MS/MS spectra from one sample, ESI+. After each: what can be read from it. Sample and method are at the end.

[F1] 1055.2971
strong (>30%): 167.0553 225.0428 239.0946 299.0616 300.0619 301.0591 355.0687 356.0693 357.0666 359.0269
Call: Reads as siloxane background ion. Retention time: 13.6 min.

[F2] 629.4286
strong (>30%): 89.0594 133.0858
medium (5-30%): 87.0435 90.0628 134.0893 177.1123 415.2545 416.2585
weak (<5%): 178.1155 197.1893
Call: Small ions: 133.0858 C6H13O3+, 89.0594 C4H9O2+, 87.0435 C4H7O2+. Retention time: 10.3 min.

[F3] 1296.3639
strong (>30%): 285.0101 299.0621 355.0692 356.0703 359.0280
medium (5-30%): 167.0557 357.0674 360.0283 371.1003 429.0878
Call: Reads as siloxane background ion. Retention time: 12.0 min.

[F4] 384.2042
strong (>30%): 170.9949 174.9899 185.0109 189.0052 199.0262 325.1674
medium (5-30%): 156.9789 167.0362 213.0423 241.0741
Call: Reads as metal adduct ion. Retention time: 10.0 min.

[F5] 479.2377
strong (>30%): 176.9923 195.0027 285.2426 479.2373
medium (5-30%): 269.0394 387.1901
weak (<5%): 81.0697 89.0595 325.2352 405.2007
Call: Tentatively the lipid LPG 14:0 (C20H41O9P, [M+Na]+). Retention time: 10.8 min.
Fragment ions: 479.2373 precursor; 387.1901 C17H33NaO6P+ (loss of C3H8O3); 325.2352 C17H34NaO4+ (loss of C3H7O5P); 285.2426 C17H33O3+ (loss of C3H8NaO6P); 269.0394 C6H15NaO8P+; 195.0027 C3H9NaO6P+; 176.9923 C3H7NaO5P+; 81.0697 C6H9+

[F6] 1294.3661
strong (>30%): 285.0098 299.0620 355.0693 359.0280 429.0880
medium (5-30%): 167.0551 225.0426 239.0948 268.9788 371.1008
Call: Reads as siloxane background ion. Retention time: 13.8 min.

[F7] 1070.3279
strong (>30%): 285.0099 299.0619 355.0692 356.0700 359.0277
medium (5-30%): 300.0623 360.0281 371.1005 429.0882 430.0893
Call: Reads as siloxane background ion. Retention time: 11.7 min.

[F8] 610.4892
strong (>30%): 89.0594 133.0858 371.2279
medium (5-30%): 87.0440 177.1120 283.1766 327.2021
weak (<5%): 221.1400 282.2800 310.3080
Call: Best ion formula, uncertain: C32H68NO9+. Retention time: 11.3 min.
Fragment ions: 371.2279 C16H35O9+; 87.0440 C4H7O2+

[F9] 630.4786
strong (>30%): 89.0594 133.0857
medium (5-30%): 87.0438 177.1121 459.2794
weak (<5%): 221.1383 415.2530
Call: C31H68NO11+; most likely C31H64O11 as [M+NH4]+. No structure assigned. Retention time: 10.4 min.
Ranked candidates for C31H64O11 [M+NH4]+: CCCCCCCCCCCOCCOCCOCCOCCOCCOCCOCCOCCOCCOCCO 35%; CCCCCC(CCCCC)OCCOCCOCCOCCOCCOCCOCCOCCOCCOCCO 7%; not listed 58%
Fragment ions: 459.2794 C20H43O11+ (loss of C11H25N); 177.1121 C8H17O4+; 133.0857 C6H13O3+; 89.0594 C4H9O2+; 87.0438 C4H7O2+

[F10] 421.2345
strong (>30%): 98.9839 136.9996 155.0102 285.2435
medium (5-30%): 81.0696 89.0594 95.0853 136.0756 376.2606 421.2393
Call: Probably LPG 14:0, C20H41O9P, as [M+H-2H2O]+. Retention time: 10.8 min.
Fragment ions: 155.0102 C3H8O5P+; 136.9996 C3H6O4P+; 98.9839 H4O4P+; 95.0853 C7H11+; 89.0594 C4H9O2+; 81.0696 C6H9+

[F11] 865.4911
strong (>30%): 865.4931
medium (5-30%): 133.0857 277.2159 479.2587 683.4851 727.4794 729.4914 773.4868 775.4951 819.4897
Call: Small ions: 133.0857 C6H13O3+. Retention time: 11.3 min.

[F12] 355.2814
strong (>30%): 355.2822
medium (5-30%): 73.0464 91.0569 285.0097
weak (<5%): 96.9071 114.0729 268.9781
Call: Reads as siloxane background ion. Retention time: 11.6 min.

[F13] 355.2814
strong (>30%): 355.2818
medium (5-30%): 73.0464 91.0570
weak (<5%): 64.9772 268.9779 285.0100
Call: Reads as siloxane background ion. Retention time: 12.5 min.

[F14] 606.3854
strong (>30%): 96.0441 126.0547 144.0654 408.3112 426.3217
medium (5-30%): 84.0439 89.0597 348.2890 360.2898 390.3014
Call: Mass differences fit C6H12O6 to 426.3217. Small ions: 144.0654 C6H10NO3+, 126.0547 C6H8NO2+, 96.0441 C5H6NO+, 89.0597 C4H9O2+, 84.0439 C4H6NO+. Retention time: 9.6 min.

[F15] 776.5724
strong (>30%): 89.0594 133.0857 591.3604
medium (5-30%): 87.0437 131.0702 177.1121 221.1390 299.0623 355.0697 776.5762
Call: Best ion formula, uncertain: C38H82NO14+. Retention time: 12.8 min.
Ranked candidates for C38H78O14 [M+NH4]+: CCCCCCCCCCCCOCCOCCOCCOCCOCCOCCOCCOCCOCCOCCOCCOCCOCCO 42%; not listed 58%
Fragment ions: 776.5762 precursor; 177.1121 C8H17O4+; 133.0857 C6H13O3+; 131.0702 C6H11O3+; 89.0594 C4H9O2+; 87.0437 C4H7O2+

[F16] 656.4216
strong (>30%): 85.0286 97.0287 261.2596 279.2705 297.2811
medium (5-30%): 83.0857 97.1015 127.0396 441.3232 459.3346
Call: C31H62NO13+; most likely C31H58O13 as [M+NH4]+. No structure assigned. Retention time: 10.3 min.

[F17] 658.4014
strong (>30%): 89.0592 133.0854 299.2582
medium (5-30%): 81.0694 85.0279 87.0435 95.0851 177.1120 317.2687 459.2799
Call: Best ion formula, uncertain: C30H60NO14+. Retention time: 9.8 min.
Fragment ions: 459.2799 C20H43O11+ (loss of C10H17NO3); 317.2687 C18H37O4+; 299.2582 C18H35O3+; 177.1120 C8H17O4+; 133.0854 C6H13O3+; 95.0851 C7H11+; 89.0592 C4H9O2+; 87.0435 C4H7O2+; 85.0279 C4H5O2+; 81.0694 C6H9+

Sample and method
Species: Amycolatopsis japonicum
MS platform: Orbitrap ID-X
Preparation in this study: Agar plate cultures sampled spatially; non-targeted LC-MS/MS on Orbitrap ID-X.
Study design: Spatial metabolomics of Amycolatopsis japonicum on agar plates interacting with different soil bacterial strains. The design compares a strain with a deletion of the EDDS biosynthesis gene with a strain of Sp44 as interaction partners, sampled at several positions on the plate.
Genotype: EDDS gene deletion mutant
Setting: agar plate
Data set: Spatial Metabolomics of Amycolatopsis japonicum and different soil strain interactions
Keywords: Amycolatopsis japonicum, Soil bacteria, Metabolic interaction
